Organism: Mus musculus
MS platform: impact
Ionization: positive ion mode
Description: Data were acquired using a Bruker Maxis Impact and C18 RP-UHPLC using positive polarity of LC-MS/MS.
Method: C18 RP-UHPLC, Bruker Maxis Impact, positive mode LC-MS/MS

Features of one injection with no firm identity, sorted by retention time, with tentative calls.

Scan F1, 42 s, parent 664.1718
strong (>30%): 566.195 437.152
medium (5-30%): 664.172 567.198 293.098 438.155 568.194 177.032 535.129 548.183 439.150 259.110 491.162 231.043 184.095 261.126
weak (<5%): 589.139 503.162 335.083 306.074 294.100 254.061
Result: Precursor loses H3PO4 to 566.195, C5H7NO3 to 535.129. Ranked ion formulas (unconfirmed): C30H35NO14P+ (score 0.18, explains 100%).

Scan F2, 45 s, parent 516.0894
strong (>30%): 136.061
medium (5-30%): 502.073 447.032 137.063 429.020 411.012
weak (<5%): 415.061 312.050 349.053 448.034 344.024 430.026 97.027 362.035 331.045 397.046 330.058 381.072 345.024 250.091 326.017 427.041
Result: Likely formula C14H23N5O12P2 ([M+H]+, ion C14H24N5O12P2+).
Peaks:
  502.073 C13H22N5O12P2+ (CH2 lost)
  447.032 C10H17N4O12P2+ (C4H7N lost)
Candidates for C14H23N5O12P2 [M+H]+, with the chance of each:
  CC(O)C(O)COP(=O)(O)OP(=O)(O)OCC1OC(n2cnc3c(N)ncnc32)C(O)C1O: 50%
  other: 50%

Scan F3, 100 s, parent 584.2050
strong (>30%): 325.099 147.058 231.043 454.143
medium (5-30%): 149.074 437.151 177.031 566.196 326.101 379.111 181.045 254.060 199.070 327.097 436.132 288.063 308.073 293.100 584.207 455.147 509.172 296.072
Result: Tentative composition C21H38N5O10S2+.
Peaks:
  584.207 C21H38N5O10S2+ (precursor)
  566.196 C21H36N5O9S2+ (H2O lost)
  509.172 C19H33N4O8S2+ (C2H5NO2 lost)
  199.070 C8H11N2O4+
  149.074 C5H13N2OS+
  147.058 C5H11N2OS+

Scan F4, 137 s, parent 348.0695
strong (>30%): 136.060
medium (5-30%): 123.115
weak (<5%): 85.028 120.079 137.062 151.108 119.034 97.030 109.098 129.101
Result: [M+H]+ of C10H14N5O7P, probably adenosine 5'-monophosphate, Nc1ncnc2c1ncn2C1OC(COP(=O)(O)O)C(O)C1O.
Peaks:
  120.079 C8H10N+
  85.028 C4H5O2+
Candidates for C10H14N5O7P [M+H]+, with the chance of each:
  adenosine 5'-monophosphate, Nc1ncnc2c1ncn2C1OC(COP(=O)(O)O)C(O)C1O: 77%
  2'-Adenylic acid, Nc1ncnc2c1ncn2C1OC(CO)C(O)C1OP(=O)(O)O: 5%
  3'-AMP, Nc1ncnc2c1ncn2C1OC(CO)C(OP(=O)(O)O)C1O: 4%
  7-(5-O-phosphono-ribofuranosyl)-7H-purin-2-amine, N=c1nc2ncn(C3OC(COP(=O)(O)O)C(O)C3O)c2c[nH]1: 3%
  other: 11%

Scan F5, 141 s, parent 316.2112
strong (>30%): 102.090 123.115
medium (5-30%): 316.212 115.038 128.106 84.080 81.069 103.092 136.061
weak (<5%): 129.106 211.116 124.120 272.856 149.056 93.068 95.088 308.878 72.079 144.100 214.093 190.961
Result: Likely formula C16H29NO5 ([M+H]+, ion C16H30NO5+).
Peaks:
  316.212 C16H30NO5+ (precursor)
  136.061 C4H10NO4+ (C12H20O lost)
  128.106 C7H14NO+ (C9H16O4 lost)
  123.115 C9H15+ (C7H15NO5 lost)
  115.038 C5H7O3+
  102.090 C5H12NO+
  84.080 C5H10N+
  81.069 C6H9+
Candidates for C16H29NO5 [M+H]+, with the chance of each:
  COC(=O)CCC(=O)OCCN1C(C)(C)CC(O)CC1(C)C: 11%
  CC1(C)CC(OC(=O)CCCC(=O)O)CC(C)(C)N1CCO (in silico): 3%
  COC(=O)CCC(=O)OC1CC(C)(C)N(CCO)C(C)(C)C1 (in silico): 3%
  other: 83%

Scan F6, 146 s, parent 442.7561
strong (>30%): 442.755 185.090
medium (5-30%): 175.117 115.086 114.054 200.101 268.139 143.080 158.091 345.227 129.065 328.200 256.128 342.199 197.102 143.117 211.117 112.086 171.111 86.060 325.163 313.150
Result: Small ions: 115.086 C5H11N2O+, 86.060 C4H8NO+.

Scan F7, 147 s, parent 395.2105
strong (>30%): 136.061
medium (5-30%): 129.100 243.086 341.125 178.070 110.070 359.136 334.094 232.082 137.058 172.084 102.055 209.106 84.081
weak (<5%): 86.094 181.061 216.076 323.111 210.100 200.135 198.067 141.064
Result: Small ions: 102.055 C4H8NO2+, 84.081 C5H10N+.

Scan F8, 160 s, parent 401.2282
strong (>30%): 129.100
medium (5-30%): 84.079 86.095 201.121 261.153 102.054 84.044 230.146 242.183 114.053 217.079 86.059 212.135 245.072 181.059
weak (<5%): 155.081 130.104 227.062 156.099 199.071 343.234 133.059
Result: Small ions: 102.054 C4H8NO2+, 86.095 C5H12N+, 86.059 C4H8NO+, 84.079 C5H10N+.

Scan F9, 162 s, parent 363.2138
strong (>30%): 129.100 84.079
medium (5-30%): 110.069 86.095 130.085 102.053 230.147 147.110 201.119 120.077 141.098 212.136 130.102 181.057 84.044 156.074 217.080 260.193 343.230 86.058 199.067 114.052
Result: Small ions: 147.110 C6H15N2O2+, 102.053 C4H8NO2+, 86.095 C5H12N+, 86.058 C4H8NO+, 84.079 C5H10N+.

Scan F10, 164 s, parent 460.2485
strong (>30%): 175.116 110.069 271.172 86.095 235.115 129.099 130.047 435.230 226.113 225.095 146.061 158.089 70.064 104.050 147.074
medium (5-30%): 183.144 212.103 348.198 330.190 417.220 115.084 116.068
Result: Small ions: 147.074 C5H11N2O3+, 116.068 C5H10NO2+, 115.084 C5H11N2O+, 86.095 C5H12N+, 70.064 C4H8N+.

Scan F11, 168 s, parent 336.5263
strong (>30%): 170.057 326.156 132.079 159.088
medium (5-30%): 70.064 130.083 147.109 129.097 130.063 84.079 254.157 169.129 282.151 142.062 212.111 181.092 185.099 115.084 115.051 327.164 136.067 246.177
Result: Small ions: 115.084 C5H11N2O+, 84.079 C5H10N+, 70.064 C4H8N+.

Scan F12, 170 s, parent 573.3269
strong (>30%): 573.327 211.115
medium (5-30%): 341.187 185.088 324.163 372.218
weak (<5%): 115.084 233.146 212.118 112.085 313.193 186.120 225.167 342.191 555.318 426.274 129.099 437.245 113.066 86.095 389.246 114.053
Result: Likely formula C24H44N8O8 ([M+H]+, ion C24H45N8O8+).
Peaks:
  573.327 C24H45N8O8+ (precursor)
  555.318 C24H43N8O7+ (H2O lost)
  225.167 C6H21N6O3+
  112.085 C5H10N3+
  86.095 C5H12N+

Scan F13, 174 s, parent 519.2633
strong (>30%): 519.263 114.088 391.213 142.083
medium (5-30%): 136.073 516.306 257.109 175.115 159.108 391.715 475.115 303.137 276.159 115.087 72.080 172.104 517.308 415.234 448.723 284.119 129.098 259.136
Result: Small ions: 115.087 C5H11N2O+, 72.080 C4H10N+.

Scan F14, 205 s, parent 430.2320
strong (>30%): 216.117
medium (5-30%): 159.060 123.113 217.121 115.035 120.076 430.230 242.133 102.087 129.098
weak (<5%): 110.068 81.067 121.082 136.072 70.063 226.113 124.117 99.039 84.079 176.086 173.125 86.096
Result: Tentative composition C21H33N3NaO5+. Another ion of the same compound would help confirm this.
Peaks:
  430.230 C21H33N3NaO5+ (precursor)
  242.133 C10H21NNaO4+ (C11H12N2O lost)
  216.117 C8H19NNaO4+
  115.035 C3H8NaO3+
  110.068 C3H9N3Na+

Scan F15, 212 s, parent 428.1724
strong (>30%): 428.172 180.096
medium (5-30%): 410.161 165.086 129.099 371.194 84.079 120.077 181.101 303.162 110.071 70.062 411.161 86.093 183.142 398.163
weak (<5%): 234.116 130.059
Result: Precursor loses H2O to 410.161, CH2O to 398.163. Small ions: 84.079 C5H10N+.

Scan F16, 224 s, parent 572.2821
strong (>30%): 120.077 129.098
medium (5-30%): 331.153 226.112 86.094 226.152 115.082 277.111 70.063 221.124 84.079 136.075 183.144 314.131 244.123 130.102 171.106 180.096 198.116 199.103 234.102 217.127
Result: Small ions: 86.094 C5H12N+, 84.079 C5H10N+, 70.063 C4H8N+.

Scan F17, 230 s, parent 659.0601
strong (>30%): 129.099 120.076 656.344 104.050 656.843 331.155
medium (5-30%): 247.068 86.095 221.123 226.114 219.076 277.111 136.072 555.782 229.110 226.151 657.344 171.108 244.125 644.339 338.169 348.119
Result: Small ions: 86.095 C5H12N+.

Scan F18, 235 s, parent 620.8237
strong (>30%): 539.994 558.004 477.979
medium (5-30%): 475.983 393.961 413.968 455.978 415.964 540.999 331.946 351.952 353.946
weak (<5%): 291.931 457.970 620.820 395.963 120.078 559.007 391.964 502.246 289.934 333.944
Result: Likely inorganic or metal-containing ion.

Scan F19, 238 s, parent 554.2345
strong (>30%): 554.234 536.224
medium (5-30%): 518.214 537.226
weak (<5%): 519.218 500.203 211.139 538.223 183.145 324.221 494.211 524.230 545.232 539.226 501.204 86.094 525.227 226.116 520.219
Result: Precursor loses H2O to 536.224, 2 H2O to 518.214.

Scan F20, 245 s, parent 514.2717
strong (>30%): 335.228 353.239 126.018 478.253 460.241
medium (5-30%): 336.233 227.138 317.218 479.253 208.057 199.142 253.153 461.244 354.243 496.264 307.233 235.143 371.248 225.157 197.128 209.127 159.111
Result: Precursor loses H2O to 496.264, 2 H2O to 478.253, 3 H2O to 460.241. Ranked ion formulas (unconfirmed): C28H40N3O4S+ (score 0.09, explains 100%).

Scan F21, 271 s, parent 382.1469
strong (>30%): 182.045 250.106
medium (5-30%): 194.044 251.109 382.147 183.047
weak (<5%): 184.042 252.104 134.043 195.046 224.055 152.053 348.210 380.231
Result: Precursor loses C5H8O4 to 250.106. Ranked ion formulas (unconfirmed): C18H24NO8+ (score 0.40, explains 95%).

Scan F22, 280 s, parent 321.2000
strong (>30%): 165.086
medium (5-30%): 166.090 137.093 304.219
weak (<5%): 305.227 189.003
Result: Ranked ion formulas (unconfirmed): C14H29N2O6+ (score 0.12, explains 58%).
